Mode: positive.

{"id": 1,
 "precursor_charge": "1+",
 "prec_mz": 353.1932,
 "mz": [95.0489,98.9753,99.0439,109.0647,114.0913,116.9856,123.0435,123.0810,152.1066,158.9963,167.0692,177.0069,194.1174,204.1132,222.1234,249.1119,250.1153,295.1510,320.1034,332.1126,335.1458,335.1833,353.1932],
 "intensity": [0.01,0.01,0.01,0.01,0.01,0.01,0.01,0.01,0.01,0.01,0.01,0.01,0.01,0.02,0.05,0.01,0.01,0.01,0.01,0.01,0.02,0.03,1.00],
 "assignment": ["C6H7O+","","C5H7O2+","C7H9O+","","","C7H7O2+","C8H11O+","","","C9H11O3+","","","","","","","C14H24NaO5+ (loss of C3H6O)","","","","C17H28NaO5+ (loss of H2O)","C17H30NaO6+ precursor"]}
Call: Ion C17H30NaO6+, likely [M+Na]+ of C17H30O6; structure open. Confidence 0.75. Retention 176 s.

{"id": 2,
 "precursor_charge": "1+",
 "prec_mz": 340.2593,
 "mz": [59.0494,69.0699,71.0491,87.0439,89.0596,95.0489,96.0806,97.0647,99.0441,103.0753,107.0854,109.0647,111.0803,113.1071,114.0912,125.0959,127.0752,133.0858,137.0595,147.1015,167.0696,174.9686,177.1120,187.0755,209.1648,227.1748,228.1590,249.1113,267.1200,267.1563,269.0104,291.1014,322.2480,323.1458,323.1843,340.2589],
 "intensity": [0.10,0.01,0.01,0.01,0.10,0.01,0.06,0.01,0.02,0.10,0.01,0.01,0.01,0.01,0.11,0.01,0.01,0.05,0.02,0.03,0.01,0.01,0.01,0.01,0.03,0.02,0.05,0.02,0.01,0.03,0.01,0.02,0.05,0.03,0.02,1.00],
 "assignment": ["C3H7O+","C5H9+","C4H7O+","C4H7O2+","","C6H7O+","C6H10N+","C6H9O+","C5H7O2+","C5H11O2+","C8H11+","C7H9O+","C7H11O+","C6H13N2+","C6H12NO+","C8H13O+","C7H11O2+","","C8H9O2+","C7H15O3+","C9H11O3+","","","C12H11O2+","C12H21N2O+","C12H23N2O2+","C12H22NO3+","","","","","","C18H32N3O2+ (loss of H2O)","","","C18H34N3O3+ precursor"]}
Call: [M+H]+ of C18H33N3O3; a weak lead is O=C1CCCCCNC(=O)CCCCCNC(=O)CCCCCN1 or something close to it. Confidence 0.51. Retention 175 s.
Chance of each structure: O=C1CCCCCNC(=O)CCCCCNC(=O)CCCCCN1 as [M+H]+ (0.32); 6-[6-(6-aminohexanoylamino)hexanoylamino]hexanoic acid, NCCCCCC(=O)NCCCCCC(=O)NCCCCCC(=O)O as [M+H-H2O]+ (0.07); other (0.61)

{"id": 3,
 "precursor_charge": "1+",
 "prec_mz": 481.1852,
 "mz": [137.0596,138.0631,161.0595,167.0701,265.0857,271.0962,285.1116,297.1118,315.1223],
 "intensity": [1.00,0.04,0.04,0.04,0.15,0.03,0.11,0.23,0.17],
 "assignment": ["C8H9O2+","","","","C17H13O3+","","C17H17O4+","C18H17O4+","C18H19O5+"]}
Call: Ion formula probably C27H29O8+. Confidence 0.86. Retention 174 s.

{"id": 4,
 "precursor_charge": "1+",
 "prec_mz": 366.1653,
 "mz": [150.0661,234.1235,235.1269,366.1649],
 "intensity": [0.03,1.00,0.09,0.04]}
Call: Mass differences fit C5H8O4 to 234.1235. Ranked ion formulas (unconfirmed): C17H24N3O6+, score 0.52. Top candidate: [M+H]+ of C17H23N3O6. Retention 174 s.

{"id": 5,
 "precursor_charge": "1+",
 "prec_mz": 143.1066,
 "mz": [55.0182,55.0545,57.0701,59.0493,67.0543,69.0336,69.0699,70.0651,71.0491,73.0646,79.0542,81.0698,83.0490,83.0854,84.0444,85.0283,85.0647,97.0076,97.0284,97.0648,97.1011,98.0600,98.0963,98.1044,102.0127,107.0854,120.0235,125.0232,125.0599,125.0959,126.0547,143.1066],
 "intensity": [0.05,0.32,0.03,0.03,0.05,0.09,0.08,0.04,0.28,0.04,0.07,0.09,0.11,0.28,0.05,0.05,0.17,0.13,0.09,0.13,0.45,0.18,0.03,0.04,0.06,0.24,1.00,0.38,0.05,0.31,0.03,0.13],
 "assignment": ["C3H3O+ (loss of C5H12O)","C4H7+ (loss of C4H8O2)","","","C5H7+ (loss of C3H8O2)","C4H5O+ (loss of C4H10O)","C5H9+ (loss of C3H6O2)","","C4H7O+ (loss of C4H8O)","","C6H7+ (loss of C2H8O2)","C6H9+ (loss of C2H6O2)","C5H7O+ (loss of C3H8O)","C6H11+ (loss of C2H4O2)","","C4H5O2+ (loss of C4H10)","C5H9O+ (loss of C3H6O)","","","C6H9O+ (loss of C2H6O)","C7H13+ (loss of CH2O2)","","","","","C8H11+ (loss of 2 H2O)","","","","C8H13O+ (loss of H2O)","","C8H15O2+ precursor"]}
Call: Ion formula C8H15O2+; adduct and structure open. May be an in-source fragment. Confidence 1.00. Retention 178 s.

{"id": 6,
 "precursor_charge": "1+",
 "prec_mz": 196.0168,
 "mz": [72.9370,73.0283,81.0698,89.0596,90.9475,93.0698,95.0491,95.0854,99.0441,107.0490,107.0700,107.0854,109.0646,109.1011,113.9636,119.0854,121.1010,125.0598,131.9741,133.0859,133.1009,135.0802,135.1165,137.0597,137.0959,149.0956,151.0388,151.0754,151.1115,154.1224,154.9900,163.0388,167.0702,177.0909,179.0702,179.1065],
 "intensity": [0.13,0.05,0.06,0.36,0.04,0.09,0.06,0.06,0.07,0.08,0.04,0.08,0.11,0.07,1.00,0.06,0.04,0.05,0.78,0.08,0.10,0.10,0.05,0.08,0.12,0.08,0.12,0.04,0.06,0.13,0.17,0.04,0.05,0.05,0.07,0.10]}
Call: Reads as iron adduct ion (FeC6H10N3O+). Confidence 0.73. Retention 176 s.

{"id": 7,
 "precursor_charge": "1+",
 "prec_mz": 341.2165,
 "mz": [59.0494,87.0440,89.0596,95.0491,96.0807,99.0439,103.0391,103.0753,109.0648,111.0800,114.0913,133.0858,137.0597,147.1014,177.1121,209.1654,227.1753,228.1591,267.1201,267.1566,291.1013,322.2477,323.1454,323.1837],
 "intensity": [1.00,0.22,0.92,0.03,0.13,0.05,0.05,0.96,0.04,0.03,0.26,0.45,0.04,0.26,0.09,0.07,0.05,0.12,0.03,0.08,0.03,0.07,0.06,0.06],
 "assignment": ["C3H7O+","C4H7O2+","C4H9O2+","","","C5H7O2+","C4H7O3+","C5H11O2+","","","","C6H13O3+","C8H9O2+","C7H15O3+","C8H17O4+","","","","","","","","",""]}
Call: Tentatively COCCOCCOCCOCCOCCOCCOCCO (C15H32O8, [M+H]+). Confidence 0.62. Retention 174 s.
Chance of each structure for C15H32O8 [M+H]+: COCCOCCOCCOCCOCCOCCOCCO (0.62); other (0.38)

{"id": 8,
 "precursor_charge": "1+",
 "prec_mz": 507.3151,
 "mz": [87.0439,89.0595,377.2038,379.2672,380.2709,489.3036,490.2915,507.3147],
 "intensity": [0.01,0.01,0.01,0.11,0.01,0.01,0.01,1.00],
 "assignment": ["C4H7O2+","","C18H30N2NaO5+","C18H36N4NaO3+","","C24H42N4NaO5+ (loss of H2O)","","C24H44N4NaO6+ precursor"]}
Call: Ion C24H44N4NaO6+, likely [M+Na]+ of C24H44N4O6; structure open. This scan alone may not settle the call. Confidence 0.76. Retention 182 s.

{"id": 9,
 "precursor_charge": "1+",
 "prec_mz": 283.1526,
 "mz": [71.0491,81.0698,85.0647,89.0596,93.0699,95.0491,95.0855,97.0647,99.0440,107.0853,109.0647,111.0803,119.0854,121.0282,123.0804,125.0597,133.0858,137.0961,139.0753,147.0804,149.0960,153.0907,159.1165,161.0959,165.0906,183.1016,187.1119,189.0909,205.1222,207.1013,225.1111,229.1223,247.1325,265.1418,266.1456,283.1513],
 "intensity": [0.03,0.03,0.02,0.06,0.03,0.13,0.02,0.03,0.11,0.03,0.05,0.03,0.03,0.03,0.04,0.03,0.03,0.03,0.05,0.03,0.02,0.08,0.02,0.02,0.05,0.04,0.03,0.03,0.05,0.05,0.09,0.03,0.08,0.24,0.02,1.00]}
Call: Mass differences fit H2O to 265.1418, 2 H2O to 247.1325. Low-mass fragments fit 159.1165 C12H15+, 149.0960 C10H13O+, 139.0753 C8H11O2+, 137.0961 C9H13O+, 133.0858 C6H13O3+, 125.0597 C7H9O2+, 123.0804 C8H11O+, 119.0854 C9H11+, 111.0803 C7H11O+, 109.0647 C7H9O+, 107.0853 C8H11+, 99.0440 C5H7O2+, 97.0647 C6H9O+, 95.0855 C7H11+, 95.0491 C6H7O+, 93.0699 C7H9+, 89.0596 C4H9O2+, 85.0647 C5H9O+, 81.0698 C6H9+, 71.0491 C4H7O+. Retention 179 s.

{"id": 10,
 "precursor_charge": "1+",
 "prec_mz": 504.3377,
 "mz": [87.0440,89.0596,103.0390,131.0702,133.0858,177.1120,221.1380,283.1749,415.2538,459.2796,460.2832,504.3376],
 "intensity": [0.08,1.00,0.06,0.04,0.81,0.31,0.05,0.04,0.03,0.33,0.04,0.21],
 "assignment": ["C4H7O2+","C4H9O2+","C4H7O3+","","C6H13O3+","C8H17O4+","C10H21O5+","","","C20H43O11+ (loss of C2H7N)","","C22H50NO11+ precursor"]}
Call: Tentatively CCOCCOCCOCCOCCOCCOCCOCCOCCOCCOCCO (C22H46O11, [M+NH4]+). Likely class: Organooxygen compounds. Confidence 0.64. Retention 180 s.
Chance of each structure for C22H46O11 [M+NH4]+: CCOCCOCCOCCOCCOCCOCCOCCOCCOCCOCCO (0.64); OCCOCCOCCOCCOCCCCOCCOCCOCCOCCOCCO (0.03); other (0.33)

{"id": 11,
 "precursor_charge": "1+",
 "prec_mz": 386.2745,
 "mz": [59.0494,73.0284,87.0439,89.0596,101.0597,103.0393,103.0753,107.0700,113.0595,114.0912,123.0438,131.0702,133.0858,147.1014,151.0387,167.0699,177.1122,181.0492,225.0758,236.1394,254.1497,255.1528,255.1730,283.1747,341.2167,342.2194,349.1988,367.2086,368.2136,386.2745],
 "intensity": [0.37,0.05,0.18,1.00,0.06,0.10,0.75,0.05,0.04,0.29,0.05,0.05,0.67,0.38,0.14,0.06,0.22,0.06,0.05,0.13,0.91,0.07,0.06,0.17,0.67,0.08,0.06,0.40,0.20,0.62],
 "assignment": ["C3H7O+","C3H5O2+","C4H7O2+","C4H9O2+","C5H9O2+","C4H7O3+","C5H11O2+","C4H11O3+","C6H9O2+","","C7H7O2+","C6H11O3+","C6H13O3+","C7H15O3+","C8H7O3+","C9H11O3+","C8H17O4+","","","","","","","C12H27O7+","C15H33O8+ (loss of C2H7N)","","","","","C17H40NO8+ precursor"]}
Call: Ion formula probably C17H40NO8+. Confidence 0.57. Retention 174 s.

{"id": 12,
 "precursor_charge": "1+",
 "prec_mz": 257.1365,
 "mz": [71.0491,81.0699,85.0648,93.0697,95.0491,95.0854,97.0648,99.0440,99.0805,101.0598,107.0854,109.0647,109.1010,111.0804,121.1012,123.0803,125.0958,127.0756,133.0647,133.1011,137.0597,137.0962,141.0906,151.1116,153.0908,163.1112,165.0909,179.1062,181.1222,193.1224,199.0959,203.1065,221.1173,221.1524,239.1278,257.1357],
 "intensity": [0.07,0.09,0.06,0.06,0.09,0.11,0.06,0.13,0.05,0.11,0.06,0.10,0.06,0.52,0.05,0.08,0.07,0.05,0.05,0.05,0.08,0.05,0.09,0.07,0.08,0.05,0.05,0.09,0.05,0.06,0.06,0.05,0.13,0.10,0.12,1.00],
 "assignment": ["C4H7O+","C6H9+","C5H9O+","C7H9+","C6H7O+","C7H11+","C6H9O+","C5H7O2+","C6H11O+","C5H9O2+","C8H11+","C7H9O+","C8H13+","C7H11O+","C9H13+","C8H11O+","C8H13O+","C7H11O2+","C9H9O+","C10H13+","C8H9O2+","C9H13O+","C8H13O2+","C10H15O+","C9H13O2+","C11H15O+ (loss of H7NaO4)","C10H13O2+ (loss of CH9NaO3)","C11H15O2+ (loss of H7NaO3)","C11H17O2+ (loss of H5NaO3)","","","","","","","C11H22NaO5+ precursor"]}
Call: Ion formula probably C11H22NaO5+. Another ion of the same compound would help confirm this. Confidence 0.51. Retention 177 s.

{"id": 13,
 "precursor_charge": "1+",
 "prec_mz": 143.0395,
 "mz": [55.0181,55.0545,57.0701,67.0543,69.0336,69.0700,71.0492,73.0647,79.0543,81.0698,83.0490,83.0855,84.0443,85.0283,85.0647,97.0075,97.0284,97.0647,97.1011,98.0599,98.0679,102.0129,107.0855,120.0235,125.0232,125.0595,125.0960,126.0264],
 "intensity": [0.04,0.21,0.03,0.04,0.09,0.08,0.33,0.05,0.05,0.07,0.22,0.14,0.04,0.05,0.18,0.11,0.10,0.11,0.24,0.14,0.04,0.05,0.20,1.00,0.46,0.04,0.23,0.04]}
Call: Low-mass fragments fit 98.0599 C5H8NO+, 97.0647 C6H9O+, 83.0490 C5H7O+, 81.0698 C6H9+, 79.0543 C6H7+, 71.0492 C4H7O+, 69.0700 C5H9+, 69.0336 C4H5O+. Retention 180 s.

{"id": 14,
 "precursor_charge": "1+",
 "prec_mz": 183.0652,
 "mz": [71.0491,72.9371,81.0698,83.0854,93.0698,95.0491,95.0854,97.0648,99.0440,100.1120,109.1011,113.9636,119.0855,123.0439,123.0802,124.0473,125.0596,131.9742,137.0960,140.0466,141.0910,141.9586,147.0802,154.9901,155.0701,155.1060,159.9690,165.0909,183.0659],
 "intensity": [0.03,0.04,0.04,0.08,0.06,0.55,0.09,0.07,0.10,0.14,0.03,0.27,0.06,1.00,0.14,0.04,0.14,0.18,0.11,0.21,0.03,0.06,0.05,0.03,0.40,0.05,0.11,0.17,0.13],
 "assignment": ["","","","C6H11+ (loss of C3O4)","C7H9+ (loss of C2H2O4)","C6H7O+ (loss of C3H4O3)","C7H11+ (loss of C2O4)","C6H9O+ (loss of C3H2O3)","C5H7O2+ (loss of C4H4O2)","","","","","C7H7O2+ (loss of C2H4O2)","","","C7H9O2+ (loss of C2H2O2)","","","C7H8O3+•","","","","","C8H11O3+ (loss of CO)","","","","C9H11O4+ precursor"]}
Call: [M+H]+ of C9H10O4; a weak lead is Syringaldehyde, COc1cc(C=O)cc(OC)c1O or something close to it. Confidence 0.55. Retention 183 s.
Chance of each structure for C9H10O4 [M+H]+: Syringaldehyde, COc1cc(C=O)cc(OC)c1O (0.19); other (0.81)

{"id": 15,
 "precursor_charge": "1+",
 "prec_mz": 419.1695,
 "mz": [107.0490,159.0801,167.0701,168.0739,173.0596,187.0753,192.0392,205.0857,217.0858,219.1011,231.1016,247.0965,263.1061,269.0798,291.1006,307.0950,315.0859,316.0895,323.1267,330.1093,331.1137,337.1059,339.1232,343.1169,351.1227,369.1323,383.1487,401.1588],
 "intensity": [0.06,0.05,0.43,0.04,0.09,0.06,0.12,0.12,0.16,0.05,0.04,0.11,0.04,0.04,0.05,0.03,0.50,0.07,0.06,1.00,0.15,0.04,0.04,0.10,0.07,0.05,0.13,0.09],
 "assignment": ["C7H7O+","C11H11O+","C9H11O3+","","C11H9O2+","C12H11O2+","","C12H13O3+","C13H13O3+","C13H15O3+","","C14H15O4+","","C16H13O4+","C19H15O3+","","C17H15O6+","","C20H19O4+ (loss of C2H8O4)","C18H18O6+•","","C20H17O5+ (loss of C2H10O3)","C20H19O5+ (loss of C2H8O3)","C19H19O6+ (loss of C3H8O2)","C21H19O5+ (loss of CH8O3)","C21H21O6+ (loss of CH6O2)","C22H23O6+ (loss of 2 H2O)","C22H25O7+ (loss of H2O)"]}
Call: Likely syringaresinol, COc1cc(C2OCC3C(c4cc(OC)c(O)c(OC)c4)OCC23)cc(OC)c1O or a close isomer (C22H26O8, [M+H]+). Confidence 0.80. Retention 181 s.
Chance of each structure for C22H26O8 [M+H]+: syringaresinol, COc1cc(C2OCC3C(c4cc(OC)c(O)c(OC)c4)OCC23)cc(OC)c1O (0.43); other (0.57)

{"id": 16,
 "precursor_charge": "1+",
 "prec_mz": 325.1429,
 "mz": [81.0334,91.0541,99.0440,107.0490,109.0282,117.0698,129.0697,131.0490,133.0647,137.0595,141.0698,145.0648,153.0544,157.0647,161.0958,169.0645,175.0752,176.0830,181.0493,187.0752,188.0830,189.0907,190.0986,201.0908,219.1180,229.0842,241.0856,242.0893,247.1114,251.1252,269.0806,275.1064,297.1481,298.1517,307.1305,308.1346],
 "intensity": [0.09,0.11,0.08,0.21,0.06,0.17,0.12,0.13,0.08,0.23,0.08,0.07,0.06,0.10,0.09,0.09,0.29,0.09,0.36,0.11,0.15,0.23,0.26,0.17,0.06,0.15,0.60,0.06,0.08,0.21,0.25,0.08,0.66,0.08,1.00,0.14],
 "assignment": ["C5H5O+","C7H7+","C5H7O2+","C7H7O+","C6H5O2+","C9H9+","C10H9+","C9H7O+","C9H9O+","C8H9O2+","C11H9+","C10H9O+","C8H9O3+","C11H9O+","C11H13O+","C12H9O+","C11H11O2+","","C9H9O4+","C12H11O2+","C12H12O2+•","C12H13O2+","C12H14O2+•","C13H13O2+","","","C15H13O3+ (loss of C5H8O)","","C18H15O+ (loss of C2H6O3)","","C16H13O4+ (loss of C4H8)","C19H15O2+ (loss of CH6O2)","C19H21O3+ (loss of CO)","","",""]}
Call: Ion C20H21O4+, likely [M+H]+ of C20H20O4; structure open. Confidence 0.87. Retention 183 s.

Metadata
Source given for the study: built environment
Mass spectrometer: Q Exactive
Study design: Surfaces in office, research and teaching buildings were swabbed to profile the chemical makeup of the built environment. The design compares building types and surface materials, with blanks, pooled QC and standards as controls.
Setting: office building
Material: linoleum surface swab
Surface location: floor_addIfOfficeOrLab
Method: C18 positive ESI Q Exactive Plus
Extract: 50% ethanol
Title: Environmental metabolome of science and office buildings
Tags: built environment
